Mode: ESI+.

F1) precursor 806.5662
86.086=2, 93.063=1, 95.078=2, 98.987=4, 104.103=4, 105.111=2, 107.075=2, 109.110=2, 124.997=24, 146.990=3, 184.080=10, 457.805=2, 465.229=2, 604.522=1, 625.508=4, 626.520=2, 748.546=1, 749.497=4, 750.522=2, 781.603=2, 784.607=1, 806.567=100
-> Ion formula probably C46H81NO8P+. This scan alone may not settle the call. Eluted at 634 s.

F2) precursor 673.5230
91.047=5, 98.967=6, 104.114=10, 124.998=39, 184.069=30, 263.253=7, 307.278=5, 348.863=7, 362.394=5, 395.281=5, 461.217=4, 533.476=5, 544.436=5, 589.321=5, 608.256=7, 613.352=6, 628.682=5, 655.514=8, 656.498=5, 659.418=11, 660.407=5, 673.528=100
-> C37H74N2O6P+; most likely C37H73N2O6P as [M+H]+. No structure assigned. Eluted at 638 s.

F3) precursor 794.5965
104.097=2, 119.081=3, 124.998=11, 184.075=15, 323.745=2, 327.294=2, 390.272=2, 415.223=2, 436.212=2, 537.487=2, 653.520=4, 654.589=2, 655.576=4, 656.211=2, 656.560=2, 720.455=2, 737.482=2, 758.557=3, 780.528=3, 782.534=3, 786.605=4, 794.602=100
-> Probably PC O-38:5, C46H84NO7P, as [M+H]+. Eluted at 640 s.

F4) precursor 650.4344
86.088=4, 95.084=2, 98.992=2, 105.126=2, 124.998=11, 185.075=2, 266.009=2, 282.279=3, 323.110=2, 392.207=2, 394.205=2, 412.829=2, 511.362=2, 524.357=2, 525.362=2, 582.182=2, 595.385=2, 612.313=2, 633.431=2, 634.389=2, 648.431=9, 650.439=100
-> Ion formula probably C33H65NO9P+. Eluted at 642 s.

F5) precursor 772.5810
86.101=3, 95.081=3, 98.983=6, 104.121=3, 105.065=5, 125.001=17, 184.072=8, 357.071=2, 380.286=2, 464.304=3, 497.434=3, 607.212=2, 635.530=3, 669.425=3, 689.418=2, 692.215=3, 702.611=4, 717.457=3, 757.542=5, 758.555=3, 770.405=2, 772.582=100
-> Ion formula probably C43H83NO8P+. Eluted at 649 s.

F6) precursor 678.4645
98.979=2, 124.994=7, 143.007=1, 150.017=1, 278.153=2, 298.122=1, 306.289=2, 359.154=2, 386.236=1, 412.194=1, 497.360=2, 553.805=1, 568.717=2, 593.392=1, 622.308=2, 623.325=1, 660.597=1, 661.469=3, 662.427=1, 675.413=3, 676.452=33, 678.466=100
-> Ion formula probably C35H69NO9P+. This scan alone may not settle the call. Eluted at 650 s.

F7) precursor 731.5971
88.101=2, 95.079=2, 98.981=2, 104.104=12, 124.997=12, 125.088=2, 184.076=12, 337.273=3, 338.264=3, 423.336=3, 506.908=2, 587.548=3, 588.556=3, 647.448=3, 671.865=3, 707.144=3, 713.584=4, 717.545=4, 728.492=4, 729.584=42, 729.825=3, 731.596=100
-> Ion formula probably C41H84N2O6P+. Eluted at 656 s.

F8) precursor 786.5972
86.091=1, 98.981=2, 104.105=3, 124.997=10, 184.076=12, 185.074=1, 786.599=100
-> Composition C44H85NO8P+; not identified further. Eluted at 658 s.

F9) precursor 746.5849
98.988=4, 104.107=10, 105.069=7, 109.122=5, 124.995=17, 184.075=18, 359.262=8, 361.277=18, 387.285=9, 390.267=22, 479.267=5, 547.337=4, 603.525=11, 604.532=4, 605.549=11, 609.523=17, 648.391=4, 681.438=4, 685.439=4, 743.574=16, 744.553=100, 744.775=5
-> Small ions: 105.069 C8H9+, 104.107 C5H14NO+. No confident formula. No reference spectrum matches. Eluted at 660 s.

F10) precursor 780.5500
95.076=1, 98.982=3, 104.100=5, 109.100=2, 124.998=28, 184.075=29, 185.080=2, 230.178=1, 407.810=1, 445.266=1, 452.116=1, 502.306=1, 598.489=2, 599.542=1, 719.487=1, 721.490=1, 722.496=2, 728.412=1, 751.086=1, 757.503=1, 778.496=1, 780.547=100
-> C44H79NO8P+; most likely C44H78NO8P as [M+H]+. No structure assigned. Eluted at 662 s.

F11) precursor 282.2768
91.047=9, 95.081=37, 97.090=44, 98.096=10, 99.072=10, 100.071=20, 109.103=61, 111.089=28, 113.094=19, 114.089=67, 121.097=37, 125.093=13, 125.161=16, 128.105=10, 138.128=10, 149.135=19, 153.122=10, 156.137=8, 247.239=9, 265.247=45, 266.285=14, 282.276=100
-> C18H36NO+; most likely C18H35NO as [M+H]+. No structure assigned. Some main peaks are unassigned, so the spectrum may be mixed. Eluted at 667 s.

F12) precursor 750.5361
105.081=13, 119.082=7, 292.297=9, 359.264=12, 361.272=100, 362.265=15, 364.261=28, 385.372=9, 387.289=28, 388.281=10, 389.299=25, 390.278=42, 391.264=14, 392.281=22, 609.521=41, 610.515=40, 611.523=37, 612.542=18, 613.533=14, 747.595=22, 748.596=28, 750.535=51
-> Probably PE O-38:6, C43H76NO7P, as [M+H]+. Eluted at 674 s.
Peak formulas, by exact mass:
292.297 = C20H38N+
361.272 = C23H37O3+
387.289 = C25H39O3+
388.281 = C24H38NO3+
391.264 = C27H35O2+
609.521 = C41H69O3+
750.535 = C43H77NO7P+ precursor

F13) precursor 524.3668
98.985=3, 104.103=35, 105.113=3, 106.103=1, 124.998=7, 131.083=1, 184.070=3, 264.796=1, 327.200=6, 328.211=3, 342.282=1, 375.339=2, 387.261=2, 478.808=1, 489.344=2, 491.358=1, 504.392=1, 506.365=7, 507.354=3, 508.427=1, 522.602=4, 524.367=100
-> Composition C26H55NO7P+; not identified further. Eluted at 679 s.

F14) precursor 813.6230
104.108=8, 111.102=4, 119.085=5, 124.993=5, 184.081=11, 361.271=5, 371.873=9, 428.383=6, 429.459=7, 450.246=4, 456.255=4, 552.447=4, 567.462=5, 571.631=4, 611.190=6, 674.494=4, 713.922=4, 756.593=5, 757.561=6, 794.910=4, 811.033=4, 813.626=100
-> Precursor loses C4H8 to 757.561. Small ions: 119.085 C9H11+. No confident formula. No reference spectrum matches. Eluted at 683 s.

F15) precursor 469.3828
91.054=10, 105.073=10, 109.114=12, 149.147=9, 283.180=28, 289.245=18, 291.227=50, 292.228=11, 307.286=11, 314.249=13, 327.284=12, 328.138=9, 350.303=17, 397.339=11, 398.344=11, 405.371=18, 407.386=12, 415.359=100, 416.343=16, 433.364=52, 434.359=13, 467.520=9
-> Precursor loses 2 H2O to 433.364. Small ions: 91.054 C7H7+. No confident formula. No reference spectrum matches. Eluted at 687 s.

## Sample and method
Sample origin: Homo sapiens
Acquired on: micrOTOF-Q II
Study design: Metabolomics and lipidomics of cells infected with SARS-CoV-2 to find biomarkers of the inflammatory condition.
Method: HPLC-MS, micrOTOF-Q II
Dataset: Study on the metabolomics and lipidomics approach of cells infected by SARS-CoV-2 virus (Brazil)
Repository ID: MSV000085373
